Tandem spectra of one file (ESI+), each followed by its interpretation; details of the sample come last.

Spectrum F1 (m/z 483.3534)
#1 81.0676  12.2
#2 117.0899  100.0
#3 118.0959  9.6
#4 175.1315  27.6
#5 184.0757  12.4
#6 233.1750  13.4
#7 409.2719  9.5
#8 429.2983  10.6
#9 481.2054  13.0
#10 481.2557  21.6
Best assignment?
[M+H]+ of C24H50O9, probably PPG (8), CC(O)COC(C)COC(C)COC(C)COC(C)COC(C)COC(C)COC(C)CO. Class: Organooxygen compounds. Eluted at 201 s.
Assigned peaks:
117.0899: C6H13O2+
175.1315: C9H19O3+
Possible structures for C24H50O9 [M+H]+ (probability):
PPG (8), CC(O)COC(C)COC(C)COC(C)COC(C)COC(C)COC(C)COC(C)CO (82%)
none of these (18%)

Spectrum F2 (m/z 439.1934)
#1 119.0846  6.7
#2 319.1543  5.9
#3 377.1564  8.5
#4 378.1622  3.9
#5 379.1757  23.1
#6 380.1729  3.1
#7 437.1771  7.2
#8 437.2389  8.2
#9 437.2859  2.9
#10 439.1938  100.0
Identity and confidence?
Tentative composition C20H32NaO9+. Eluted at 198 s.

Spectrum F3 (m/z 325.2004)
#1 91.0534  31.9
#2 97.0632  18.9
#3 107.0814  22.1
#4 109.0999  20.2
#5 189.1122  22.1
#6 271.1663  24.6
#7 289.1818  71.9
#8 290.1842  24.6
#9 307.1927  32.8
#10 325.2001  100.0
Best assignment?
Tentative composition C18H29O5+. Eluted at 193 s.

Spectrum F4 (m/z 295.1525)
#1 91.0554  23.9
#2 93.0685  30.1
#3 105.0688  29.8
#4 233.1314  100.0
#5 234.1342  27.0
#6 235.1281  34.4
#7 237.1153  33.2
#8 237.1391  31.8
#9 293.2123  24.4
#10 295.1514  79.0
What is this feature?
Tentative composition C14H24NaO5+. A better scan would help confirm this. Much of the strong signal is not assigned to this ion. Eluted at 202 s.

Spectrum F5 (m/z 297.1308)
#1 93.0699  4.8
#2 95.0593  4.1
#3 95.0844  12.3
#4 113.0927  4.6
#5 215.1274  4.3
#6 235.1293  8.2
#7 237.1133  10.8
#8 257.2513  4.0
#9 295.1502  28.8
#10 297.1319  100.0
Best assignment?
By mass alone: 93.0699 C7H9+. Eluted at 197 s.

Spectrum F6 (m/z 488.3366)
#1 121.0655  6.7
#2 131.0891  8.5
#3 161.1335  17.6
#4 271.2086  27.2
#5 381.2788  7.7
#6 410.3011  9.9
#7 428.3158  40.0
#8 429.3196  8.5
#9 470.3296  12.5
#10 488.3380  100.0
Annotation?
Tentative composition C29H46NO5+. A better scan would help confirm this. Eluted at 210 s.

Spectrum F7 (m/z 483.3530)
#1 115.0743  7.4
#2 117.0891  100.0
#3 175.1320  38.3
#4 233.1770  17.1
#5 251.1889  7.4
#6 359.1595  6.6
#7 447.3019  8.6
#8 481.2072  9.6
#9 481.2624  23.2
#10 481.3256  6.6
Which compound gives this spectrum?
The ion is C24H51O9+. Much of the strong signal is not assigned to this ion. Eluted at 200 s.

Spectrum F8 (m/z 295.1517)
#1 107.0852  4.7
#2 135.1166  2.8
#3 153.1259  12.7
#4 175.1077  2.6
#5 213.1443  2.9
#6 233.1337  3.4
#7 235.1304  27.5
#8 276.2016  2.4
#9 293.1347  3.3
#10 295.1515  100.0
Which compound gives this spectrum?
Likely formula C14H24O5 ([M+Na]+, ion C14H24NaO5+). Eluted at 199 s.
Assigned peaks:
107.0852: C8H11+ (loss of C6H13NaO5)
135.1166: C10H15+ (loss of C4H9NaO5)
153.1259: C10H17O+ (loss of C4H7NaO4)
235.1304: C12H20NaO3+ (loss of C2H4O2)
295.1515: C14H24NaO5+ (precursor)
Possible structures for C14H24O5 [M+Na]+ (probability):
CC(=O)OC1CC(C(C)(C)O)C(OC(C)=O)CC1C (32%)
none of these (68%)

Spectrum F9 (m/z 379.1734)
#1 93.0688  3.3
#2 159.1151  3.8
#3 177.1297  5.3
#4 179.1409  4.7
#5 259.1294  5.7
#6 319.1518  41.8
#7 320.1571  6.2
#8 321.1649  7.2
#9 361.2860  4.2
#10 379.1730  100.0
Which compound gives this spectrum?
Likely formula C18H28O7 ([M+Na]+, ion C18H28NaO7+). Class: Carboxylic acids and derivatives. A better scan would help confirm this. Eluted at 206 s.
Assigned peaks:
93.0688: C7H9+
179.1409: C10H20NaO+
259.1294: C14H20NaO3+ (loss of C4H8O4)
319.1518: C18H23O5+ (loss of H5NaO2)
379.1730: C18H28NaO7+ (precursor)

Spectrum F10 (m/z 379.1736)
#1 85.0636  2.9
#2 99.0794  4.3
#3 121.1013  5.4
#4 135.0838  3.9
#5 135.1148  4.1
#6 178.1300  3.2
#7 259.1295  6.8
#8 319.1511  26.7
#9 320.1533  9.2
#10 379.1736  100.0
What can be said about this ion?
Likely formula C18H28O7 ([M+Na]+, ion C18H28NaO7+). A better scan would help confirm this. Eluted at 205 s.
Assigned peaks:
85.0636: C5H9O+
99.0794: C6H11O+
121.1013: C9H13+
259.1295: C14H20NaO3+ (loss of C4H8O4)
319.1511: C16H24NaO5+ (loss of C2H4O2)
379.1736: C18H28NaO7+ (precursor)

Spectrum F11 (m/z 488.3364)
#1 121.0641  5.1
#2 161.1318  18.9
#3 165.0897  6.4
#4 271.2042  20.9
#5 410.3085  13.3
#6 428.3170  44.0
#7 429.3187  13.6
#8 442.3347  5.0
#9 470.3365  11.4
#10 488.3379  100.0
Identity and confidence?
The ion is C29H46NO5+. Eluted at 211 s.

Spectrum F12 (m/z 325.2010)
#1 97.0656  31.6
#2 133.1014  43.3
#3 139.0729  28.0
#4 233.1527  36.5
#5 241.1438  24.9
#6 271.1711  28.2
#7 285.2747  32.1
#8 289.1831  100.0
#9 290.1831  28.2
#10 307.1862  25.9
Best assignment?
Tentative composition C18H29O5+. Eluted at 209 s.

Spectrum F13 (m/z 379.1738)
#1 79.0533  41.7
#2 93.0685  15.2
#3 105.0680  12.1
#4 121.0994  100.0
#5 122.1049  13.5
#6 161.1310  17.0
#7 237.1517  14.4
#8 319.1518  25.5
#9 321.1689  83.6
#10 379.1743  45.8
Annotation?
Likely formula C18H28O7 ([M+Na]+, ion C18H28NaO7+). Class: Carboxylic acids and derivatives. A better scan would help confirm this. Eluted at 211 s.
Assigned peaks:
79.0533: C6H7+
161.1310: C12H17+
319.1518: C18H23O5+ (loss of H5NaO2)
321.1689: C18H25O5+ (loss of H3NaO2)
379.1743: C18H28NaO7+ (precursor)

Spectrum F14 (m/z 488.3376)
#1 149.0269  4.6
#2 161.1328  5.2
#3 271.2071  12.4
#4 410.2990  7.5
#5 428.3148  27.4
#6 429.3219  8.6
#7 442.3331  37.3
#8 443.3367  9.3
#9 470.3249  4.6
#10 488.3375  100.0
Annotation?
Tentative composition C29H46NO5+. Eluted at 208 s.

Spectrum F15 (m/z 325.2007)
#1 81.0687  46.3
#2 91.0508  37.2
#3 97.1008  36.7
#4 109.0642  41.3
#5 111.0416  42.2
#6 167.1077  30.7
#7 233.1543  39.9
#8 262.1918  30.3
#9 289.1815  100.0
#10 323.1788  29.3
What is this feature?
Tentative composition C18H29O5+. A better scan would help confirm this. Much of the strong signal is not assigned to this ion. Eluted at 209 s.

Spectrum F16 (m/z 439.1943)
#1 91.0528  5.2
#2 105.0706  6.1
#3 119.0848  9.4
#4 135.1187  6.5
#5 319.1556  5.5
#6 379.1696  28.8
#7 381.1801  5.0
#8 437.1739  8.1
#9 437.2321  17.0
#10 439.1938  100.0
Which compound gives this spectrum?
Tentative composition C20H32NaO9+. Eluted at 202 s.

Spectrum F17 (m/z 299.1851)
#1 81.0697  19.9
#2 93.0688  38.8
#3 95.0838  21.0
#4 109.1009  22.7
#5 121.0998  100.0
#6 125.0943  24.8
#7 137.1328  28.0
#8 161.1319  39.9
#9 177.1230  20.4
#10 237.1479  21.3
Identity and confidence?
Mass differences fit C6H10O5 to 137.1328. By mass alone: 161.1319 C12H17+, 109.1009 C8H13+, 81.0697 C6H9+. Eluted at 211 s.

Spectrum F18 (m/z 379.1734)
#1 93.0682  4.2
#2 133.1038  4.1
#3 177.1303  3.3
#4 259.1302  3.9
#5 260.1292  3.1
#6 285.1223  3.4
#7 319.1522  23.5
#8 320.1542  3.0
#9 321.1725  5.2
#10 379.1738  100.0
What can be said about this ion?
Mass differences fit C2H4O2 to 319.1522. Eluted at 205 s.

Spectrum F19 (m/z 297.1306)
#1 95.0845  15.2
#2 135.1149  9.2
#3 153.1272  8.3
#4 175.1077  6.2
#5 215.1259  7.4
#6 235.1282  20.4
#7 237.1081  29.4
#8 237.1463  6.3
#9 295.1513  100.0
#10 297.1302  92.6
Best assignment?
The ion is C13H22NaO6+. A better scan would help confirm this. Eluted at 198 s.

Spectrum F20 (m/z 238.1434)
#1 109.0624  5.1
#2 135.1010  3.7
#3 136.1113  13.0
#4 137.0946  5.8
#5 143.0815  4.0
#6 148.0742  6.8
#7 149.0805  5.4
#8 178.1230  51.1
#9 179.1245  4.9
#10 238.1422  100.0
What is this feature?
Likely formula C13H19NO3 ([M+H]+, ion C13H20NO3+). A better scan would help confirm this. Eluted at 204 s.
Assigned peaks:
135.1010: C6H15O3+ (loss of C7H5N)
136.1113: C9H14N+ (loss of C4H6O3)
178.1230: C11H16NO+ (loss of C2H4O2)
238.1422: C13H20NO3+ (precursor)

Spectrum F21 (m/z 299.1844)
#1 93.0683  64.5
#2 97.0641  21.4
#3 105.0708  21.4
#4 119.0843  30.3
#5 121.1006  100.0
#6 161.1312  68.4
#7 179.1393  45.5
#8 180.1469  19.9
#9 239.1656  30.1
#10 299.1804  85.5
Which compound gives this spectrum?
By mass alone: 121.1006 C9H13+, 97.0641 C6H9O+. Eluted at 212 s.

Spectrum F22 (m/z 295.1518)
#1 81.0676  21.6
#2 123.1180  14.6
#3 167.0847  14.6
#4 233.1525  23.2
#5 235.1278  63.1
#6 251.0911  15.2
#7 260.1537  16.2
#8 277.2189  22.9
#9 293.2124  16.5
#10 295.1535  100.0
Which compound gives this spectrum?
No annotation. Eluted at 208 s.

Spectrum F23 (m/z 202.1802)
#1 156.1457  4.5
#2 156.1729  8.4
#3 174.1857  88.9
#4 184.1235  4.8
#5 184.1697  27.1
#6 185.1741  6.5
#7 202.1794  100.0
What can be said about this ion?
The ion is C11H24NO2+. A better scan would help confirm this. Eluted at 203 s.

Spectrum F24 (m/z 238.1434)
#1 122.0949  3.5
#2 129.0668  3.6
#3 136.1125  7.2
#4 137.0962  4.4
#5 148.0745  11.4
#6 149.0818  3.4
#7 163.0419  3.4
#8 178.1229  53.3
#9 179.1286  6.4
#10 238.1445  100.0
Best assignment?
Mass differences fit C2H4O2 to 178.1229. By mass alone: 137.0962 C9H13O+. Eluted at 205 s.

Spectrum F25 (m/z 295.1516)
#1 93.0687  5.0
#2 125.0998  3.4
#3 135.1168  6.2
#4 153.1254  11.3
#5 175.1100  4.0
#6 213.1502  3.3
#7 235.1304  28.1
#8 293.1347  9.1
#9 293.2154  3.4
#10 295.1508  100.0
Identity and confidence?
Tentative composition C14H24NaO5+. Eluted at 200 s.
Assigned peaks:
93.0687: C7H9+
135.1168: C10H15+ (loss of C4H9NaO5)
153.1254: C8H18NaO+ (loss of C6H6O4)
235.1304: C12H20NaO3+ (loss of C2H4O2)
295.1508: C14H24NaO5+ (precursor)
Possible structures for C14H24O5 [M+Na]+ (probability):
CC(=O)OC1CC(C(C)(C)O)C(OC(C)=O)CC1C (21%)
none of these (79%)

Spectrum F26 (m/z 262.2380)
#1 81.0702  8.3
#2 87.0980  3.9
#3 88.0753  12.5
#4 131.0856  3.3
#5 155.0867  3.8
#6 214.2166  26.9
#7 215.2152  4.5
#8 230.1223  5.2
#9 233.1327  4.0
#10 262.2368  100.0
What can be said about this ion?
Tentative composition C14H32NO3+. Eluted at 196 s.
Assigned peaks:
81.0702: C6H9+ (loss of C8H23NO3)
88.0753: C4H10NO+ (loss of C10H22O2)
214.2166: C13H28NO+ (loss of CH4O2)
262.2368: C14H32NO3+ (precursor)

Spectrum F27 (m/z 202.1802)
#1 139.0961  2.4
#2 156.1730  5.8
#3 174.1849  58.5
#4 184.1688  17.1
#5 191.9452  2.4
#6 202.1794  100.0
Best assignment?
Likely formula C11H23NO2 ([M+H]+, ion C11H24NO2+). A better scan would help confirm this. Eluted at 201 s.
Assigned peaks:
174.1849: C10H24NO+ (loss of CO)
184.1688: C11H22NO+ (loss of H2O)
202.1794: C11H24NO2+ (precursor)

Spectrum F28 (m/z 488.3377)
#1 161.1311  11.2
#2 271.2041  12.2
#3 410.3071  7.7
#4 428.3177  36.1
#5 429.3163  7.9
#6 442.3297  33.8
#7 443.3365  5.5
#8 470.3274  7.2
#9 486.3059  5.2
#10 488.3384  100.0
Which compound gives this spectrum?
Mass differences fit CH2O2 to 442.3297. Eluted at 208 s.

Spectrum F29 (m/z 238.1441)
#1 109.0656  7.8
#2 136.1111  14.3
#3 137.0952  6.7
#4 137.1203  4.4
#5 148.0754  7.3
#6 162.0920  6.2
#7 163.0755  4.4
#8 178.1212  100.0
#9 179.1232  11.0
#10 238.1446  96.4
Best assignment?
By mass alone: 137.0952 C9H13O+, 136.1111 C9H14N+. Eluted at 203 s.

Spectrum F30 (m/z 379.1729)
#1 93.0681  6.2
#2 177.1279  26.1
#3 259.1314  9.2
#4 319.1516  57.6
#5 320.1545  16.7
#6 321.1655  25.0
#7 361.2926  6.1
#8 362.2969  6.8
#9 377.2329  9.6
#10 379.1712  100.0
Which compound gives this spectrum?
Tentative composition C18H28NaO7+. Eluted at 207 s.
Assigned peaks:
259.1314: C16H19O3+ (loss of C2H9NaO4)
319.1516: C16H24NaO5+ (loss of C2H4O2)
321.1655: C16H26NaO5+ (loss of C2H2O2)
379.1712: C18H28NaO7+ (precursor)

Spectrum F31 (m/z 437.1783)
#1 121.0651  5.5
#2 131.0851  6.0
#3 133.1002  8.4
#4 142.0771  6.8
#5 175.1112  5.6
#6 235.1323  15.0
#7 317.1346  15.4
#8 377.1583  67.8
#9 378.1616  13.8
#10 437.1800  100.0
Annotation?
By mass alone: 133.1002 C10H13+, 131.0851 C10H11+. Eluted at 195 s.

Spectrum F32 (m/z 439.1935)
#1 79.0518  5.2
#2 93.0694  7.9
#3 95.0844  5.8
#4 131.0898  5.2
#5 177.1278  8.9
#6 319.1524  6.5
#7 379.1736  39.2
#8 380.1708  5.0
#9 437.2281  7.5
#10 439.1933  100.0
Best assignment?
Tentative composition C20H32NaO9+. Eluted at 209 s.
Assigned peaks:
93.0694: C7H9+
95.0844: C7H11+
319.1524: C18H23O5+ (loss of C2H9NaO4)
379.1736: C20H27O7+ (loss of H5NaO2)
439.1933: C20H32NaO9+ (precursor)

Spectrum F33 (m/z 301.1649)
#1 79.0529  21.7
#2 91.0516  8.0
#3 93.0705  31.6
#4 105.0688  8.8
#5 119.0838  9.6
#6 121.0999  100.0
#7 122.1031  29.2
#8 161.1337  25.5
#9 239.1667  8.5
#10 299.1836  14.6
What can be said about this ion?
Tentative composition C15H25O6+. A better scan would help confirm this. Eluted at 210 s.
Assigned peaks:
93.0705: C7H9+
105.0688: C8H9+ (loss of C7H16O6)
121.0999: C9H13+ (loss of C6H12O6)

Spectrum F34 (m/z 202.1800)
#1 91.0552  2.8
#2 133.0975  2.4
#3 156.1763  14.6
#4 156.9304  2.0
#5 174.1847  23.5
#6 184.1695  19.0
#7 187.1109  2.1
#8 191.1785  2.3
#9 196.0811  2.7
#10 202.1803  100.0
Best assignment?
Likely formula C11H23NO2 ([M+H]+, ion C11H24NO2+). A better scan would help confirm this. Eluted at 202 s.
Assigned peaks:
174.1847: C10H24NO+ (loss of CO)
184.1695: C11H22NO+ (loss of H2O)
202.1803: C11H24NO2+ (precursor)
Possible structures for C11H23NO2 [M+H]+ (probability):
11-aminoundecanoicacid, NCCCCCCCCCCC(=O)O (11%)
none of these (89%)

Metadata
Species: Homo sapiens
Instrument: maXis
Extract: 90% ethanol
Material: feces (swab extract)
Title: AMG 500 09202016
MassIVE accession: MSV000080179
